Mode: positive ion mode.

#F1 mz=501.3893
intense (over 33%): 76.039 [C2H6NO2+] | moderate (8 to 33%): 222.178,55.051 | faint (up to 8%): 95.088,215.133,71.047,109.095,81.073,163.149 [C12H19+],91.053 [C7H7+]
What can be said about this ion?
Ion formula probably C27H53N2O6+. (p = 0.56). It comes off at 22.5 min.

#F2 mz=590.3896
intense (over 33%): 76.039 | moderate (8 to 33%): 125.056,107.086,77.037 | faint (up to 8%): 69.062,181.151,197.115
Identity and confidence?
By mass alone: 107.086 C8H11+, 76.039 C2H6NO2+. No confident formula. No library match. It comes off at 22.6 min.

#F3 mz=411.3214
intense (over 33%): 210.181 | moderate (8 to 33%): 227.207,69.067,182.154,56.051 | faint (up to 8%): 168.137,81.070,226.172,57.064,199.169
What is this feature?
Ion formula probably C23H43N2O4+. A better scan would help confirm this. Some main peaks are unassigned, so the spectrum may be mixed. It comes off at 22.8 min.

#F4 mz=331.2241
intense (over 33%): 76.040 [C2H6NO2+],133.062 | moderate (8 to 33%): 181.157 [C12H21O+ (C4H10N2O4 lost)],87.052,115.047,71.086 [C5H11+] | faint (up to 8%): 97.099,135.120,83.084,57.072
Annotation?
Ion formula probably C16H31N2O5+. The call may need more than this one scan. (p = 0.62). It comes off at 22.8 min.
Chance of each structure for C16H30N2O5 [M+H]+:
CCCCCCCCCC(O)CC(=O)NCC(=O)NCC(=O)O (in silico): 0.11
not listed: 0.89

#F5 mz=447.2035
intense (over 33%): 133.065 [C9H9O+] | moderate (8 to 33%): 79.054 [C6H7+],69.035,55.056 | faint (up to 8%): 375.245,105.070 [C8H9+],67.054 [C5H7+],81.066
Annotation?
C24H31O8+; most likely C24H30O8 as [M+H]+. No structure assigned. (p = 0.74). It comes off at 23.1 min.

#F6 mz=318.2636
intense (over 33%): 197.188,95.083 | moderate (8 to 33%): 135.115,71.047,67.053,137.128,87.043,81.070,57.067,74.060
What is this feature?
By mass alone: 87.043 C4H7O2+, 81.070 C6H9+, 74.060 C3H8NO+. No confident formula. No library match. It comes off at 23.5 min.

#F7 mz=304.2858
intense (over 33%): 118.086 [C5H12NO2+ (C12H26O lost)],304.286 [C17H38NO3+ (precursor)] | moderate (8 to 33%): 286.274 [C17H36NO2+ (H2O lost)],88.075 [C4H10NO+],74.060 [C3H8NO+],86.052,69.073 | faint (up to 8%): 106.088
What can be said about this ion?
C17H38NO3+; most likely C17H37NO3 as [M+H]+. No structure assigned. (p = 0.87). It comes off at 23.6 min.
Chance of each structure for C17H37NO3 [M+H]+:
CCCCCCCCCCC(O)CCN(CCO)CCO (in silico): 0.15
CCCCCCCCCCCC(O)CN(CCO)CCO (in silico): 0.07
not listed: 0.78

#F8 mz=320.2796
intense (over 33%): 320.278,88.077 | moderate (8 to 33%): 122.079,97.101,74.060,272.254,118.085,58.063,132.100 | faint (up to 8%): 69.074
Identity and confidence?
By mass alone: 118.085 C5H12NO2+, 97.101 C7H13+, 74.060 C3H8NO+. No confident formula. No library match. It comes off at 23.8 min.

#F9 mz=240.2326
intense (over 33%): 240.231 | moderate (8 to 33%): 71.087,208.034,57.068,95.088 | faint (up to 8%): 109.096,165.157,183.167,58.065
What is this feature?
Ion formula probably C15H30NO+. It comes off at 24.0 min.

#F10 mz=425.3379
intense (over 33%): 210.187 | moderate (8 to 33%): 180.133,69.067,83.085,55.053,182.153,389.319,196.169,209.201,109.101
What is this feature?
Ion formula probably C24H45N2O4+. It comes off at 24.0 min.

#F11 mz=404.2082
intense (over 33%): 105.070 [C8H9+],121.066 | moderate (8 to 33%): 129.047,226.926,95.082,69.032 [C4H5O+],88.071,100.037 | faint (up to 8%): 55.050,111.031
What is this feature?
Ion formula probably C23H26N5O2+. (p = 0.74). It comes off at 24.1 min.
Chance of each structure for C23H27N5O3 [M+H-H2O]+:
Prazobind, COc1cc2nc(N3CCN(C(=O)C4=CC5C=CC4CC5)CC3)nc(N)c2cc1OC: 0.30
not listed: 0.70

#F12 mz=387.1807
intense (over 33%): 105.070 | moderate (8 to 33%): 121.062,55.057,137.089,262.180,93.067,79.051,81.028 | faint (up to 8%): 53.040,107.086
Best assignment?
The ion is C22H27O6+. A better scan would help confirm this. Some main peaks are unassigned, so the spectrum may be mixed. It comes off at 24.3 min.

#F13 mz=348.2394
intense (over 33%): 171.102 [C9H15O3+ (C8H19NO3 lost)],125.095 [C8H13O+],97.097 | moderate (8 to 33%): 83.085 [C6H11+],57.066,300.293,67.053 [C5H7+],55.054 [C4H7+] | faint (up to 8%): 122.081,87.044 [C4H7O2+]
Identity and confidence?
Ion formula probably C17H34NO6+. (p = 0.63). It comes off at 24.3 min.

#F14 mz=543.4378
intense (over 33%): 236.200 [C15H26NO+],254.208,208.205 [C14H26N+],111.082 [C7H11O+],209.189 [C14H25O+] | moderate (8 to 33%): 191.178 [C14H23+],201.165 [C15H21+],149.133 [C11H17+],95.083,135.113 [C5H15N2O2+]
Best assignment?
Ion formula probably C30H59N2O6+. A better scan would help confirm this. (p = 0.81). It comes off at 24.4 min.

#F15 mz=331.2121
intense (over 33%): 97.102 [C7H13+],125.097 [C8H13O+],55.054 [C4H7+] | moderate (8 to 33%): 171.098,83.085 [C6H11+],111.076,153.090 [C9H13O2+ (C8H18O4 lost)],107.083,151.082 | faint (up to 8%): 123.079
What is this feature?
C17H31O6+; most likely C17H30O6 as [M+H]+. No structure assigned. A better scan would help confirm this. (p = 0.71). It comes off at 24.4 min.

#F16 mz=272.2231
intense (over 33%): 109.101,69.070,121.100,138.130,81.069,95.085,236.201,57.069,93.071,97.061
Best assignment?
The ion is C15H30NO3+. It comes off at 24.4 min.

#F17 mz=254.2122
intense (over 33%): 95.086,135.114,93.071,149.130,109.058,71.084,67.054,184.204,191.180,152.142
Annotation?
Ion formula probably C15H28NO2+. Some main peaks are unassigned, so the spectrum may be mixed. It comes off at 24.4 min.

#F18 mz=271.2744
intense (over 33%): 240.233 [C15H30NO+ (CH5N lost)] | moderate (8 to 33%): 254.246 [C16H32NO+ (NH3 lost)],69.068,128.108,123.117 [C9H15+ (C7H20N2O lost)],166.161,165.084,236.199,107.085 [C8H11+ (C8H24N2O lost)],81.069 [C6H9+ (C10H26N2O lost)]
What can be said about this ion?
C16H35N2O+; most likely C16H34N2O as [M+H]+. No structure assigned. (p = 0.81). It comes off at 24.5 min.

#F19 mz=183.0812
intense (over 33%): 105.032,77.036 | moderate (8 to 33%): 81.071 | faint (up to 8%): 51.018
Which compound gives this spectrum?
C13H11O+; most likely C13H10O as [M+H]+. No structure assigned. It comes off at 24.8 min.

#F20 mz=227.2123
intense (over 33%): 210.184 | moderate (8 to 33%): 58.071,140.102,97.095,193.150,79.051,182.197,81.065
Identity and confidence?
C13H27N2O+; most likely C13H26N2O as [M+H]+. No structure assigned. Some main peaks are unassigned, so the spectrum may be mixed. It comes off at 24.8 min.

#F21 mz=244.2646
intense (over 33%): 244.262 [C15H34NO+ (precursor)],62.060 [C2H8NO+ (C13H26 lost)],57.070 [C4H9+ (C11H25NO lost)],180.174,85.102 [C6H13+ (C9H21NO lost)] | moderate (8 to 33%): 71.087 [C5H11+ (C10H23NO lost)],100.072,69.070 [C5H9+ (C10H25NO lost)],110.092,173.128
Best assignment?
C15H34NO+; most likely C15H33NO as [M+H]+. No structure assigned. (p = 0.73). It comes off at 24.9 min.
Chance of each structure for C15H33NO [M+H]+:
2-(tridecan-2-ylamino)ethanol, CCCCCCCCCCCC(C)NCCO: 0.17
not listed: 0.83

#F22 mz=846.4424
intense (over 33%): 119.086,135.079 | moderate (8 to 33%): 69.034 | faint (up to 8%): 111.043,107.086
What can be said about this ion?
By mass alone: 119.086 C9H11+, 107.086 C8H11+, 69.034 C4H5O+. No confident formula. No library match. It comes off at 25.1 min.

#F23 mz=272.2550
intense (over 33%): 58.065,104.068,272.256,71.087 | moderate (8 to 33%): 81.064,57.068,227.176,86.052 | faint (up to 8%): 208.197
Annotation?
By mass alone: 71.087 C5H11+, 58.065 C3H8N+. No confident formula. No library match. It comes off at 25.2 min.

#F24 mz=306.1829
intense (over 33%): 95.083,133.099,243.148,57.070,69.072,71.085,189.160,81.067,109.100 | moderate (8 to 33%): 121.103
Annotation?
By mass alone: 71.085 C5H11+, 57.070 C4H9+. No confident formula. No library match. It comes off at 25.2 min.

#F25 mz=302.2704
intense (over 33%): 102.056 [C4H8NO2+],71.086 [C5H11+] | moderate (8 to 33%): 88.076 [C4H10NO+],116.072 [C5H10NO2+ (C12H26O lost)],57.074,62.058,84.048,226.261,136.114,56.048 [C3H6N+]
Best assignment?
C17H36NO3+; most likely C17H35NO3 as [M+H]+. No structure assigned. (p = 0.88). It comes off at 25.3 min.

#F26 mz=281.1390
intense (over 33%): 107.083,135.079 [C9H11O+ (C6H10O4 lost)],69.032 [C4H5O+],57.033 [C3H5O+] | moderate (8 to 33%): 111.039,83.047,61.029 [C2H5O2+],71.049 [C4H7O+],105.060,85.025
Which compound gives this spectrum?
The ion is C15H21O5+. (p = 1.00). It comes off at 25.5 min.
Chance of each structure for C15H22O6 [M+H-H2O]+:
Cc1ccc(C2OC(CO)C(O)C(C(O)CO)O2)cc1C: 0.18
Cc1ccc(C2OCC(O)C(C(O)C(O)CO)O2)cc1C: 0.08
not listed: 0.74

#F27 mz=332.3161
intense (over 33%): 270.278 [C17H36NO+ (C2H6O2 lost)],332.318 [C19H42NO3+ (precursor)] | moderate (8 to 33%): 102.090 [C5H12NO+],70.062,314.307,226.278 | faint (up to 8%): 88.073,71.086 [C5H11+]
Best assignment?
Ion formula probably C19H42NO3+. A better scan would help confirm this. (p = 0.69). It comes off at 25.6 min.

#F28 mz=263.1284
intense (over 33%): 91.053 [C7H7+ (C8H12O4 lost)],135.075,55.054 [C4H7+],69.032,83.046,199.111 [C14H15O+ (CH2O2 + H2O lost)] | moderate (8 to 33%): 85.027 [C4H5O2+ (C11H14O2 lost)],133.060,175.111 [C12H15O+ (C3H4O3 lost)],121.100 [C9H13+ (C6H6O4 lost)]
Best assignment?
C15H19O4+; most likely C15H18O4 as [M+H]+. No structure assigned. (p = 0.72). It comes off at 25.6 min.

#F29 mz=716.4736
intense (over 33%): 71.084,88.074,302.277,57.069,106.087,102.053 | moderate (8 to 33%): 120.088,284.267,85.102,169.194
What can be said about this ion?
By mass alone: 169.194 C12H25+, 106.087 C4H12NO2+, 85.102 C6H13+, 71.084 C5H11+, 57.069 C4H9+. No confident formula. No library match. It comes off at 25.6 min.

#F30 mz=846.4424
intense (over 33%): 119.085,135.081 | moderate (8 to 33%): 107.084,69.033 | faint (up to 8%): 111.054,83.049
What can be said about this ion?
By mass alone: 135.081 C9H11O+, 119.085 C9H11+. No confident formula. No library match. It comes off at 25.6 min.

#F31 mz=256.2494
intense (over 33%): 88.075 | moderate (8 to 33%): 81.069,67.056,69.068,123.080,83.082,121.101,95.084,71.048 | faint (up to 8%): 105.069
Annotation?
No confident formula. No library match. It comes off at 25.7 min.

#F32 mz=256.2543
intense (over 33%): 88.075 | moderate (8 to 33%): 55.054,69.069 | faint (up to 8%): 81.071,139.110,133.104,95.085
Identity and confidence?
By mass alone: 55.054 C4H7+. No confident formula. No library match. It comes off at 25.8 min.

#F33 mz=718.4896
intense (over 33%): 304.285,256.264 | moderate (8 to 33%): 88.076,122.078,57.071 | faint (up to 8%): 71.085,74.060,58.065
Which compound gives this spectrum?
By mass alone: 88.076 C4H10NO+, 74.060 C3H8NO+, 71.085 C5H11+, 57.071 C4H9+. No confident formula. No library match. It comes off at 25.8 min.

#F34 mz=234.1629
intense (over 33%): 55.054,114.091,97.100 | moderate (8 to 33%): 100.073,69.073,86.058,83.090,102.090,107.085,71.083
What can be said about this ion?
By mass alone: 97.100 C7H13+, 55.054 C4H7+. No confident formula. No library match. It comes off at 25.9 min.

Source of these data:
Instrument: 6530A Q-TOF LC/MS
Run type: pooled QC
Project: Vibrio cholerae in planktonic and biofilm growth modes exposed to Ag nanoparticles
